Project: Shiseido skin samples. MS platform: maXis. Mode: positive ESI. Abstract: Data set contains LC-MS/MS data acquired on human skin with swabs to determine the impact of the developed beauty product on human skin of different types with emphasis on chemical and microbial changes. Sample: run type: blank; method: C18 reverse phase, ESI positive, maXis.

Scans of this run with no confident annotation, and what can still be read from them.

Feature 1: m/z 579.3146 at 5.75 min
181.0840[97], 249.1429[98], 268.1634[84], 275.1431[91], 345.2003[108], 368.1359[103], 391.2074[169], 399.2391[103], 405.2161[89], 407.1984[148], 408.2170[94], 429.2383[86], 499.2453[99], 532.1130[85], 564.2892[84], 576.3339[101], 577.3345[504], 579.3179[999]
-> Unassigned.

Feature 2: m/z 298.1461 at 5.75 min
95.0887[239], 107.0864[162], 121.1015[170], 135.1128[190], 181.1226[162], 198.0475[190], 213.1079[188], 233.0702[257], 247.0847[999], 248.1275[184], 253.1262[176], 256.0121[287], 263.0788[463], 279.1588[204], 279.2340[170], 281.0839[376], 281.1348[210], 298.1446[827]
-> Mass differences fit CH3NO to 253.1262. By mass alone: 107.0864 C8H11+.

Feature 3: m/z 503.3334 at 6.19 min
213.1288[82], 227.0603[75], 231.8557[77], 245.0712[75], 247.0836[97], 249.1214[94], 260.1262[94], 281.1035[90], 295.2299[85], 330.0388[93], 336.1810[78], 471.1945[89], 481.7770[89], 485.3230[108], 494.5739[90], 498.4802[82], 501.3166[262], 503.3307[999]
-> Best ion formula, uncertain: C28H48NaO6+.

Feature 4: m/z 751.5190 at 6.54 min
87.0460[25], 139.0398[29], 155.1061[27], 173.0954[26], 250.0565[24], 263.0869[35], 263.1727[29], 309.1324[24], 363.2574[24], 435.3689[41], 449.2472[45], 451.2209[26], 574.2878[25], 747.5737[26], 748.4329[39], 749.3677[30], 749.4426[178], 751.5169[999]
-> By mass alone: 87.0460 C4H7O2+.

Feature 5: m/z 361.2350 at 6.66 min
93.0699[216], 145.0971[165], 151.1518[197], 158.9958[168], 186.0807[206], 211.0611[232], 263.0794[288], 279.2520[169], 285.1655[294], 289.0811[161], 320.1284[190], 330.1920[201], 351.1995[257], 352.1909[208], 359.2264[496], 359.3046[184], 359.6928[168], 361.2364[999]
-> Mass differences fit CH5N to 330.1920.

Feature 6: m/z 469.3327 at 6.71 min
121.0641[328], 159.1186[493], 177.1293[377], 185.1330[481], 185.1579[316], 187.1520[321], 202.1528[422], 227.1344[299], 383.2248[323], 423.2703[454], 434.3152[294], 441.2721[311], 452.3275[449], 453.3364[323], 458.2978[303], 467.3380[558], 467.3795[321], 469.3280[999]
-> Best ion formula, uncertain: C30H45O4+. Some main peaks are unassigned, so the spectrum may be mixed.

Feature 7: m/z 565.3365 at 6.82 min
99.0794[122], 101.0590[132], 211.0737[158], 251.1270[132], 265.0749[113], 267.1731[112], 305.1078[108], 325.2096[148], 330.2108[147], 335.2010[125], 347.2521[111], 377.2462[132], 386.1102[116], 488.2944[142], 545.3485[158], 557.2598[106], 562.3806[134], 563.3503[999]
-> Not annotated.

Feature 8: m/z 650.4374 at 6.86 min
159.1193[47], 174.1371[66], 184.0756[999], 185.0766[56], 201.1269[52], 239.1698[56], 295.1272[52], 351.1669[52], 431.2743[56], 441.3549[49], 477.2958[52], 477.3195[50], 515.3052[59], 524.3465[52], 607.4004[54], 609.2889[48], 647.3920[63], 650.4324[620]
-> A weak lead: PC 25:1;O, C33H64NO9P, [M+H]+. Estimated probability 0.57.
Fragment ions: 201.1269 C14H17O+; 431.2743 C19H44O8P+; 477.2958 C24H46O7P+; 607.4004 C31H60O9P+ loss of C2H5N

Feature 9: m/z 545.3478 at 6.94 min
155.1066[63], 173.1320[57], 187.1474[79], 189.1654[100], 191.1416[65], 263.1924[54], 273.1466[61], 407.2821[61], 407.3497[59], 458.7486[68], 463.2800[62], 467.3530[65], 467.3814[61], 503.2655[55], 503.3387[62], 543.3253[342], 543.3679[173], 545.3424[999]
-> Mass differences fit C2H2O to 503.3387.

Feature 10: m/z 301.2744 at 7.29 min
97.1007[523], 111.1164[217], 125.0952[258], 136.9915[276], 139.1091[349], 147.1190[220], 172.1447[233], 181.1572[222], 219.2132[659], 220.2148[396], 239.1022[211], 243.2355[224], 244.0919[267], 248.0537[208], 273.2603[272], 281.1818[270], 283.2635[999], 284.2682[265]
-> Best ion formula, uncertain: C18H37O3+. Some main peaks are unassigned, so the spectrum may be mixed.

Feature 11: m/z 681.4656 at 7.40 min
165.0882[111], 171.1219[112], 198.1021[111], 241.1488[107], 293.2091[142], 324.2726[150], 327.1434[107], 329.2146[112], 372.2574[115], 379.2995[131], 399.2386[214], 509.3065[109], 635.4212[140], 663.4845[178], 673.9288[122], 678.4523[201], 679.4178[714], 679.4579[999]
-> Mass differences fit C2H6O to 635.4212.

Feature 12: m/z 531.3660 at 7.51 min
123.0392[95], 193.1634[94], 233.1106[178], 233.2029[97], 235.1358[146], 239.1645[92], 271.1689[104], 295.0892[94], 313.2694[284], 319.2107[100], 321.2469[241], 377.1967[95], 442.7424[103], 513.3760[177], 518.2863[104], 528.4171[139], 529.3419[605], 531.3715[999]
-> No confident match or formula.

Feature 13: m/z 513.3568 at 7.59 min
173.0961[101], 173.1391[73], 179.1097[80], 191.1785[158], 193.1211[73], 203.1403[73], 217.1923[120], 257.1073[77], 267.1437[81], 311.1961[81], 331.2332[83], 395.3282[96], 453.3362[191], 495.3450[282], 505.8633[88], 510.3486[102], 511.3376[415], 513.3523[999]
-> Mass differences fit H2O to 495.3450, C2H4O2 to 453.3362. Candidate ion formulas, none certain: C27H49N2O7+, score 0.22.

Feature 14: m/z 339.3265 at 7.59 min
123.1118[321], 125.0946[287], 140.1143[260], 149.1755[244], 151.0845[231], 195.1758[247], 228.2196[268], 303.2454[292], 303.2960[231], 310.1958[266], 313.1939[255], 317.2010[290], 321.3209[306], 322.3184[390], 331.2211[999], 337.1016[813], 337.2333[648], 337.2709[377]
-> Best ion formula, uncertain: C22H43O2+. Some main peaks are unassigned, so the spectrum may be mixed.

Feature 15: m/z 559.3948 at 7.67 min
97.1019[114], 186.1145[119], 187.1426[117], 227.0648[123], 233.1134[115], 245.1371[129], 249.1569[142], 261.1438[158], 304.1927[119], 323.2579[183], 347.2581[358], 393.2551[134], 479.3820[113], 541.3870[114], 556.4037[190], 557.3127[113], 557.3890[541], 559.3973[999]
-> Mass differences fit H2O to 541.3870. By mass alone: 97.1019 C7H13+.

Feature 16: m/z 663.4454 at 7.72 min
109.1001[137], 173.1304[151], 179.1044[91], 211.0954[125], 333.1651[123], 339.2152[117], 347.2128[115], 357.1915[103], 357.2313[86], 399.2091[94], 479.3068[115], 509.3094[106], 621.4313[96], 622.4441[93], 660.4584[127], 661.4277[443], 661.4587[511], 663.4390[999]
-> Mass differences fit C2H2O to 621.4313.

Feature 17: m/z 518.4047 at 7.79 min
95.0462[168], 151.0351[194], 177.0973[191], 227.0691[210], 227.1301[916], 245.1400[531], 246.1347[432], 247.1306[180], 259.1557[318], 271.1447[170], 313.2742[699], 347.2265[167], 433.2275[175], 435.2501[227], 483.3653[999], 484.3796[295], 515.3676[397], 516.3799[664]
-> Best ion formula, uncertain: C28H56NO7+. Another ion of the same compound would help confirm this. Estimated probability 0.61.
Fragment ions: 245.1400 C12H21O5+; 246.1347 C11H20NO5+; 247.1306 C15H19O3+; 259.1557 C13H23O5+; 313.2742 C19H37O3+; 483.3653 C28H51O6+ loss of H2O + NH3

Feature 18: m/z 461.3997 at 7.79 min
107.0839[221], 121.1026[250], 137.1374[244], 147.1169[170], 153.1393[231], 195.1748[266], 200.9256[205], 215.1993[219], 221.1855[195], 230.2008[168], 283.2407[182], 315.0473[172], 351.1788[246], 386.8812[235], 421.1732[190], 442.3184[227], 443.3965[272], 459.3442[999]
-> Best ion formula, uncertain: C30H53O3+. Some main peaks are unassigned, so the spectrum may be mixed.

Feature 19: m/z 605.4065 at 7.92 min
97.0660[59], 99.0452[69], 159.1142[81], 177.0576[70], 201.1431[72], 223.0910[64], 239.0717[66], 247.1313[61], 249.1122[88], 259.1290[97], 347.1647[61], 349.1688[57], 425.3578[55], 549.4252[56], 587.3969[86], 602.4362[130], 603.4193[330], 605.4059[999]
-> Mass differences fit H2O to 587.3969.

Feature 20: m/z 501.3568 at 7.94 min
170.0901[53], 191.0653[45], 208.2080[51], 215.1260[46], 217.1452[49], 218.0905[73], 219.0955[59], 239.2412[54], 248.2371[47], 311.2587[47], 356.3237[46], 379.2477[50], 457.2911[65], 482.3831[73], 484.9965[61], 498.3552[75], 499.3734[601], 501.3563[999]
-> Best ion formula, uncertain: C26H54KO6+. Another ion of the same compound would help confirm this.

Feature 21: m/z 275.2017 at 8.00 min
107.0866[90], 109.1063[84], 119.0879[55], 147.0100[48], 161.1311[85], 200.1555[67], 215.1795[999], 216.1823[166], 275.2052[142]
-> Mass differences fit C2H4O2 to 215.1795. Candidate ion formulas, none certain: C18H27O2+, score 0.60. Under C18H27O2+: assigned ions: 215.1795 C16H23+, 161.1311 C12H17+, 107.0866 C8H11+.

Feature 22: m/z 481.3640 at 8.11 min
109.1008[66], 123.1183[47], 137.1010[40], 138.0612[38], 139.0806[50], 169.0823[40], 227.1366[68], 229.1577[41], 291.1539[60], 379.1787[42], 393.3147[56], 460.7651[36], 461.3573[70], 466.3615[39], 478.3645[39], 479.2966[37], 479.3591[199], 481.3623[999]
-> Mass differences fit HF to 461.3573. By mass alone: 123.1183 C9H15+.

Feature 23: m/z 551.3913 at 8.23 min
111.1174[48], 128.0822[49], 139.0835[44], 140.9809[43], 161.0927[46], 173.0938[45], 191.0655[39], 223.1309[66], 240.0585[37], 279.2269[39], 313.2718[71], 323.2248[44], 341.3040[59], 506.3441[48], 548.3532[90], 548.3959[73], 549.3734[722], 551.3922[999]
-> By mass alone: 111.1174 C8H15+.

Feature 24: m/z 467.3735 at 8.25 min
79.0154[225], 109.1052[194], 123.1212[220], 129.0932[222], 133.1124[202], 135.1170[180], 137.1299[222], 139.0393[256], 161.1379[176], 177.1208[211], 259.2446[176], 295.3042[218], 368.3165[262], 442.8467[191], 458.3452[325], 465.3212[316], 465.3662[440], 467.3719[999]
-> Best ion formula, uncertain: C26H52NaO5+. Another ion of the same compound would help confirm this. Some main peaks are unassigned, so the spectrum may be mixed.

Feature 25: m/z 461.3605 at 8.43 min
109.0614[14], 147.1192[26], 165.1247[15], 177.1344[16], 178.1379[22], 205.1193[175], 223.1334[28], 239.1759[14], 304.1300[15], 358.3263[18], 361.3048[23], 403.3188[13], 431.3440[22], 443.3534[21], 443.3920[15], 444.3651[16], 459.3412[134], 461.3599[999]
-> Mass differences fit H2O to 443.3534. Candidate ion formulas, none certain: C24H49N2O6+, score 0.49.
